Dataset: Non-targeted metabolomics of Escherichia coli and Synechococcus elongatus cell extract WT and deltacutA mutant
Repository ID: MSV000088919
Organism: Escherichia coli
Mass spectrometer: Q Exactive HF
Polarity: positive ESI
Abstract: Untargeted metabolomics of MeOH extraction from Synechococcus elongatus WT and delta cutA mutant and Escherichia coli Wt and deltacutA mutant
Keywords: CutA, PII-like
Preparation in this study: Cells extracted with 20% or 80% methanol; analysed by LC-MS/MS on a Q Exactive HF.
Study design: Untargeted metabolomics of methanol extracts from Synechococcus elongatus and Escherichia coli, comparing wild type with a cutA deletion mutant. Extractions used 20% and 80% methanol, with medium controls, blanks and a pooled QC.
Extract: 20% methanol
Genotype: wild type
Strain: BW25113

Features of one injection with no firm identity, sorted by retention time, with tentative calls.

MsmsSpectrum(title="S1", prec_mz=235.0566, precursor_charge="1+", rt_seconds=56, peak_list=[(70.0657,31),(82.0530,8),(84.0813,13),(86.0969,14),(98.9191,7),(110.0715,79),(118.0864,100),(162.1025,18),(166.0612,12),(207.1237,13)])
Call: No formula scored well. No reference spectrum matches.

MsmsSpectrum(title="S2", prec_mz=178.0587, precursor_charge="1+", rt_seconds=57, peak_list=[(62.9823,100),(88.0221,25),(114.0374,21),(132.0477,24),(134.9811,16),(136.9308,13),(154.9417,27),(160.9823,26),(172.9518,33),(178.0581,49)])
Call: Ion formula C6H9N3NaO2+; adduct and structure open. This scan alone may not settle the call. Much of the strong signal is not assigned to this ion.

MsmsSpectrum(title="S3", prec_mz=275.1347, precursor_charge="1+", rt_seconds=59, peak_list=[(70.0657,79,"C4H8N+"),(112.0870,39,"C5H10N3+ (loss of C5H9NO5)"),(115.0867,19,"C5H11N2O+ (loss of C5H8N2O4)"),(116.0708,32,"C5H10NO2+ (loss of C5H9N3O3)"),(140.0819,23,"C6H10N3O+ (loss of C4H9NO4)"),(158.0922,19,"C6H12N3O2+ (loss of C4H7NO3)"),(175.1187,71,"C6H15N4O2+ (loss of C4H4O3)"),(197.0923,19,"C9H13N2O3+ (loss of CH6N2O2)"),(216.0862,22,"C9H14NO5+ (loss of CH5N3)"),(275.1349,100,"C10H19N4O5+ precursor")])
Call: [M+H]+ of C10H18N4O5; a weak lead is 5-carbamimidamido-2-(3-carboxypropanoylamino)pentanoic acid, NC(N)=NCCCC(NC(=O)CCC(=O)O)C(=O)O or something close to it. Class: Carboxylic acids and derivatives. Confidence 0.54.
Chance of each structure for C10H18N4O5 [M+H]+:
  5-carbamimidamido-2-(3-carboxypropanoylamino)pentanoic acid, NC(N)=NCCCC(NC(=O)CCC(=O)O)C(=O)O, p=12%
  not listed, p=88%
